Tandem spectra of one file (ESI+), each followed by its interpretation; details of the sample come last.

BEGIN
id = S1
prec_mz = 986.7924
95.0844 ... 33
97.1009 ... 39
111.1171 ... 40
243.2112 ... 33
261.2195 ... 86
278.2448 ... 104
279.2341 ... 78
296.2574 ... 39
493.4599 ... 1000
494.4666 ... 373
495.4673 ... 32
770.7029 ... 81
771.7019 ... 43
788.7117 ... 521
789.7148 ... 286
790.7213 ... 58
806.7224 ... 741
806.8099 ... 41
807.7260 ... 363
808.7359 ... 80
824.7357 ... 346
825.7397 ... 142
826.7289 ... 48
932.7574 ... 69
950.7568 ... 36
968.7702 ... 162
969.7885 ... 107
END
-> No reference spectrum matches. No formula scored well. Precursor loses C6H10O5 to 824.7357, C6H12O6 to 806.7224. RT 17.7 min.

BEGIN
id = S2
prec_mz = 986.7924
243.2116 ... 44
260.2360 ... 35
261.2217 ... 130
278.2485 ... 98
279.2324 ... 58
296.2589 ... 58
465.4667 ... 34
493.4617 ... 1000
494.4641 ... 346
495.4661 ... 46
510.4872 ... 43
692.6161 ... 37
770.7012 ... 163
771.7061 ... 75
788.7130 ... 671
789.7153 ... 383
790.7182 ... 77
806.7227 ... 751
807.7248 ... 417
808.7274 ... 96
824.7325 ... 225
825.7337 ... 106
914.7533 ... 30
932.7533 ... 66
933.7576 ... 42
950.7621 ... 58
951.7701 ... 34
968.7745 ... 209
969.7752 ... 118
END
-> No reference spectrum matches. No formula scored well. Precursor loses H2O to 968.7745, C6H10O5 to 824.7325, C6H12O6 to 806.7227. RT 17.7 min.

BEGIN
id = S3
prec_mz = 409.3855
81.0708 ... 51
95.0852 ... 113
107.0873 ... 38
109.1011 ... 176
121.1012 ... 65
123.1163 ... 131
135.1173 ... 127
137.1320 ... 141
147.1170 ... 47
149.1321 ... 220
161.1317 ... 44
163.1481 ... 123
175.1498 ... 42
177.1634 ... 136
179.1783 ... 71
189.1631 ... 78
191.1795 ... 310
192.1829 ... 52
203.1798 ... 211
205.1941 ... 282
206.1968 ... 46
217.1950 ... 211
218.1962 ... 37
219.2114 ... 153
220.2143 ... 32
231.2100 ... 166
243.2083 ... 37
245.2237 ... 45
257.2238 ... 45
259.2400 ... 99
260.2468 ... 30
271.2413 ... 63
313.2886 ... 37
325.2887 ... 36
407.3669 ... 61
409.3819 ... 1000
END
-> Tentative composition C30H49+. A better scan would help confirm this. RT 17.6 min.
Assigned peaks: 409.3819 = C30H49+ (precursor); 325.2887 = C24H37+ (C6H12 lost); 313.2886 = C23H37+ (C7H12 lost); 271.2413 = C20H31+; 259.2400 = C19H31+; 257.2238 = C19H29+; 245.2237 = C18H29+; 243.2083 = C18H27+; 231.2100 = C17H27+; 219.2114 = C16H27+; 217.1950 = C16H25+; 205.1941 = C15H25+; 189.1631 = C14H21+; 179.1783 = C13H23+; 177.1634 = C13H21+; 175.1498 = C13H19+; 161.1317 = C12H17+; 147.1170 = C11H15+; 137.1320 = C10H17+; 109.1011 = C8H13+; 107.0873 = C8H11+; 95.0852 = C7H11+; 81.0708 = C6H9+

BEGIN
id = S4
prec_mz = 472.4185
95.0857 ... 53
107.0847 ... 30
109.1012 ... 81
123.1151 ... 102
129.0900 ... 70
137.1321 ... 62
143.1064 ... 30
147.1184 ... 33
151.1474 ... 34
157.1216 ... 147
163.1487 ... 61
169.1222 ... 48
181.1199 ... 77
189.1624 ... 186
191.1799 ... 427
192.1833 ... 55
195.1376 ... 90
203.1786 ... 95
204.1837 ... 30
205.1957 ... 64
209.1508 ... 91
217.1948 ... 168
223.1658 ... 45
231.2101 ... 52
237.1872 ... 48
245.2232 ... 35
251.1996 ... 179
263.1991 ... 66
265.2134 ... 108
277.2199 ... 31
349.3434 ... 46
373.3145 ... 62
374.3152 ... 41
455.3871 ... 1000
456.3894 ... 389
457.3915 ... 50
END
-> Tentative composition C31H54NO2+. RT 17.6 min.
Assigned peaks: 455.3871 = C31H51O2+ (NH3 lost); 373.3145 = C25H41O2+ (C6H13N lost); 349.3434 = C24H45O+; 265.2134 = C17H29O2+; 263.1991 = C17H27O2+; 251.1996 = C16H27O2+; 237.1872 = C15H25O2+; 231.2101 = C17H27+; 217.1948 = C16H25+; 205.1957 = C15H25+; 195.1376 = C12H19O2+; 189.1624 = C14H21+; 169.1222 = C10H17O2+; 157.1216 = C9H17O2+; 137.1321 = C10H17+; 129.0900 = C7H13O2+; 109.1012 = C8H13+; 95.0857 = C7H11+

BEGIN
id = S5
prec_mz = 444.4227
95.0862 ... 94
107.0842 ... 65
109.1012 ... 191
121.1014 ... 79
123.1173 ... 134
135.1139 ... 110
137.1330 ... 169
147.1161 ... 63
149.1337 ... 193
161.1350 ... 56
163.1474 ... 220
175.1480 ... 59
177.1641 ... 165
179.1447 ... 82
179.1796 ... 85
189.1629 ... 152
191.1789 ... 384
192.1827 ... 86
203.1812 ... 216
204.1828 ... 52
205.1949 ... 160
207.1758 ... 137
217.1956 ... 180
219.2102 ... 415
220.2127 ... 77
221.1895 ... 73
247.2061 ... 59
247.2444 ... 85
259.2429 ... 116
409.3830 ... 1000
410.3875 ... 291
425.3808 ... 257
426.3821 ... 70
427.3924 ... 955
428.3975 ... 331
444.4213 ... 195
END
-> C30H54NO+; most likely C30H50O as [M+NH4]+. No structure assigned. A better scan would help confirm this. RT 17.8 min.
Assigned peaks: 444.4213 = C30H54NO+ (precursor); 427.3924 = C30H51O+ (NH3 lost); 409.3830 = C30H49+ (H2O + NH3 lost); 259.2429 = C19H31+; 247.2444 = C18H31+; 247.2061 = C17H27O+; 221.1895 = C15H25O+; 219.2102 = C16H27+; 217.1956 = C16H25+; 207.1758 = C14H23O+; 205.1949 = C15H25+; 189.1629 = C14H21+; 179.1796 = C13H23+; 179.1447 = C12H19O+; 177.1641 = C13H21+; 175.1480 = C13H19+; 147.1161 = C11H15+; 137.1330 = C10H17+; 109.1012 = C8H13+; 107.0842 = C8H11+; 95.0862 = C7H11+

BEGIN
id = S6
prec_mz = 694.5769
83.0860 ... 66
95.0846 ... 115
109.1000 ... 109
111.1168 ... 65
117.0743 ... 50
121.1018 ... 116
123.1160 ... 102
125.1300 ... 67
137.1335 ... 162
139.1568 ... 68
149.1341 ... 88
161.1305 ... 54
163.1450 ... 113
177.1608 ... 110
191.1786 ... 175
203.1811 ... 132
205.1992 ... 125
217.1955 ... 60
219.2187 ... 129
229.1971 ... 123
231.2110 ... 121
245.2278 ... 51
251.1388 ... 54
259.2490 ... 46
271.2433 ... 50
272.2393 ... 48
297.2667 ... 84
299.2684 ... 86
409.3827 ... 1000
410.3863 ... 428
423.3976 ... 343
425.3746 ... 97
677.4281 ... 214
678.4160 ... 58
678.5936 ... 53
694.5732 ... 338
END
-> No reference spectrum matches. No formula scored well. Fragments with one fitting formula: 137.1335 C10H17+, 111.1168 C8H15+, 83.0860 C6H11+. RT 17.6 min.

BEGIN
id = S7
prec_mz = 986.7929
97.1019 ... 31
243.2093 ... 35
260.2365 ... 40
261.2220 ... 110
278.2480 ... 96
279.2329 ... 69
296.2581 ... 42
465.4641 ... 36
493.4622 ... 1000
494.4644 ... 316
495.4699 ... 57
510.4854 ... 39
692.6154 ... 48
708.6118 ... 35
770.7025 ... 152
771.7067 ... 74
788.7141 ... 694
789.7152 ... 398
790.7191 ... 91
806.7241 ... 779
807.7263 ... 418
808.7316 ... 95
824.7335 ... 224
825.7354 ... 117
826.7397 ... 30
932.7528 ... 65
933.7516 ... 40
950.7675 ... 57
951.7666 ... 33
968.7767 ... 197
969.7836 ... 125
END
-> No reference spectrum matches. No formula scored well. Precursor loses H2O to 968.7767, C6H10O5 to 824.7335, C6H12O6 to 806.7241. RT 17.7 min.

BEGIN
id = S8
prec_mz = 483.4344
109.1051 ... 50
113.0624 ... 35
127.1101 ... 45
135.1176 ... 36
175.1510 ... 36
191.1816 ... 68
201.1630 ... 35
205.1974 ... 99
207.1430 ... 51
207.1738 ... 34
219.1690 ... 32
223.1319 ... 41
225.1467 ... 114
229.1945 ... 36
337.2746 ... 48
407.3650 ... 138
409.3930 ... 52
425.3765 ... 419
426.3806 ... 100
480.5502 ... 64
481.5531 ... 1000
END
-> Tentative composition C32H55N2O+. A better scan would help confirm this. Some main peaks are unassigned, so the spectrum may be mixed. RT 17.6 min.

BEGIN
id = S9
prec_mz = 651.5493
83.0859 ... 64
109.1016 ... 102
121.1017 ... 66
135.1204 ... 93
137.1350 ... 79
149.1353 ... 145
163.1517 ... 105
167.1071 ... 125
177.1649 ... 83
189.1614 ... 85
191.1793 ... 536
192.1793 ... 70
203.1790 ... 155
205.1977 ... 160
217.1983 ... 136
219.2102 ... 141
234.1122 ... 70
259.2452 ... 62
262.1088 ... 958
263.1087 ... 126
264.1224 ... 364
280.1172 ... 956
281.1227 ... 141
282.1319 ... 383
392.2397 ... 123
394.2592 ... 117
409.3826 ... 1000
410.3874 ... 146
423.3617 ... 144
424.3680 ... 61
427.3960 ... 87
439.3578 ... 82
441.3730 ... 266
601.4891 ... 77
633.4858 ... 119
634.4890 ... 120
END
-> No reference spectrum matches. No formula scored well. Fragments with one fitting formula: 83.0859 C6H11+. RT 17.7 min.

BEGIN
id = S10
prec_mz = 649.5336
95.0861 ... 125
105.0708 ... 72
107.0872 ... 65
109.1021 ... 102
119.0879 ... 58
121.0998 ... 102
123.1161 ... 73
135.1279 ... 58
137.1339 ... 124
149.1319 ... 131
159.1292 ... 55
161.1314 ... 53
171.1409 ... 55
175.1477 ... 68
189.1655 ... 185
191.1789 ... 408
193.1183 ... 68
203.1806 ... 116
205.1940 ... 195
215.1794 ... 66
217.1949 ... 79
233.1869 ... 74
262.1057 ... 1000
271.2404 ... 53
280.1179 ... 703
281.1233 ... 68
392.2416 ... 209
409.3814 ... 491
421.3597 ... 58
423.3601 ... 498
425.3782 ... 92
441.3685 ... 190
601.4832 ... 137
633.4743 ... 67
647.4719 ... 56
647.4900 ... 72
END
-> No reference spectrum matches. No formula scored well. Fragments with one fitting formula: 137.1339 C10H17+, 109.1021 C8H13+, 107.0872 C8H11+, 95.0861 C7H11+. RT 17.7 min.

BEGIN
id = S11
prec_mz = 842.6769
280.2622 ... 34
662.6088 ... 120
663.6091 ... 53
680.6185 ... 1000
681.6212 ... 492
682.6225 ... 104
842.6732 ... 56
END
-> Composition C48H92NO10+; not identified further. A better scan would help confirm this. RT 17.6 min.
Assigned peaks: 842.6732 = C48H92NO10+ (precursor); 680.6185 = C42H82NO5+; 663.6091 = C46H79O2+; 662.6088 = C42H80NO4+

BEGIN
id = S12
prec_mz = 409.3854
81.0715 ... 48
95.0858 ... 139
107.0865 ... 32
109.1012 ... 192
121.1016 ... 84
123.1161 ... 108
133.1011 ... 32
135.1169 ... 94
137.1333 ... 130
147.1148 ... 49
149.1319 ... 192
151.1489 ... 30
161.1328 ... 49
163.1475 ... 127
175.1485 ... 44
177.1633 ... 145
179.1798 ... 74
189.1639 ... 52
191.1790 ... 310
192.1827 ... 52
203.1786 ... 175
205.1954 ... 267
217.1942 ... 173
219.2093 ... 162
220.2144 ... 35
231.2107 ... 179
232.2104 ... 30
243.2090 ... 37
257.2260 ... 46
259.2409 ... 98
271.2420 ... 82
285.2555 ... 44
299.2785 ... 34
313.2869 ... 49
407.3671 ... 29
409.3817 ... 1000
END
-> Tentative composition C30H49+. A better scan would help confirm this. RT 17.6 min.
Assigned peaks: 409.3817 = C30H49+ (precursor); 313.2869 = C23H37+ (C7H12 lost); 285.2555 = C21H33+; 271.2420 = C20H31+; 259.2409 = C19H31+; 257.2260 = C19H29+; 243.2090 = C18H27+; 231.2107 = C17H27+; 219.2093 = C16H27+; 217.1942 = C16H25+; 205.1954 = C15H25+; 189.1639 = C14H21+; 179.1798 = C13H23+; 177.1633 = C13H21+; 175.1485 = C13H19+; 161.1328 = C12H17+; 151.1489 = C11H19+; 137.1333 = C10H17+; 133.1011 = C10H13+; 109.1012 = C8H13+; 107.0865 = C8H11+; 95.0858 = C7H11+; 81.0715 = C6H9+

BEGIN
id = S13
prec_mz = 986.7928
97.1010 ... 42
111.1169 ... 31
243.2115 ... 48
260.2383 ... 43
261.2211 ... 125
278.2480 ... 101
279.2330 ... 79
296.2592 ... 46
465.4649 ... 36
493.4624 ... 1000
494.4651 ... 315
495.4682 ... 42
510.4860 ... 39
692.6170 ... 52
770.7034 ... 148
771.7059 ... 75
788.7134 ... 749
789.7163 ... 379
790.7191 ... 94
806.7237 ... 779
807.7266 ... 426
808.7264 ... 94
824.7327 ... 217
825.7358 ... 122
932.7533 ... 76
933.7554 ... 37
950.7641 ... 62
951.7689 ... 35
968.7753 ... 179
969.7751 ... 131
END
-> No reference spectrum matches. No formula scored well. Precursor loses H2O to 968.7753, C6H10O5 to 824.7327, C6H12O6 to 806.7237. RT 17.7 min.

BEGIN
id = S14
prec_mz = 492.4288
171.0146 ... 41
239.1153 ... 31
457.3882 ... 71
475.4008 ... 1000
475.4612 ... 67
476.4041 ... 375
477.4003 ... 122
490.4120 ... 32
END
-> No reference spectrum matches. Formula candidates: C27H58NO6+ (71% of fragment height). Under C27H58NO6+: main product ions: 475.4008 C27H55O6+, 457.3882 C27H53O5+. Precursor loses NH3 to 475.4008. RT 17.7 min.

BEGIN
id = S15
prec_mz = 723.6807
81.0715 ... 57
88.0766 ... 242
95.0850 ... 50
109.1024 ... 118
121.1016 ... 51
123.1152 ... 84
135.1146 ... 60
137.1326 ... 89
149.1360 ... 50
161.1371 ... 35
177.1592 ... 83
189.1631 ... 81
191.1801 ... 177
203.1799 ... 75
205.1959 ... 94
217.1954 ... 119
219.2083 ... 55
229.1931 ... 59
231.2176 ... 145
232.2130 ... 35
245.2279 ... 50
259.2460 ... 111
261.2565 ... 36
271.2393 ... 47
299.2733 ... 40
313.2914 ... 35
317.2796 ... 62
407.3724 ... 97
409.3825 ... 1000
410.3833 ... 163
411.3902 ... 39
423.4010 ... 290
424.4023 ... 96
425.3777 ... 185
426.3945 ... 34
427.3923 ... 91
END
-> Tentative composition C48H87N2O2+. This ion alone may not settle the call. RT 17.8 min.
Assigned peaks: 427.3923 = C30H51O+; 425.3777 = C30H49O+; 423.4010 = C31H51+; 299.2733 = C22H35+; 245.2279 = C18H29+; 217.1954 = C16H25+; 205.1959 = C15H25+; 189.1631 = C14H21+; 177.1592 = C8H21N2O2+; 137.1326 = C10H17+; 109.1024 = C8H13+; 95.0850 = C7H11+; 88.0766 = C4H10NO+; 81.0715 = C6H9+

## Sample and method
Source: Euphorbia platyclada
Mass spectrometer: Maxis II q-TOF
Preparation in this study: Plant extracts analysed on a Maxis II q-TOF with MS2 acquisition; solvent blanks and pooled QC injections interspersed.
Material: stem
Dataset: Various plant parts
Keywords: Euphorbia, LC-MS
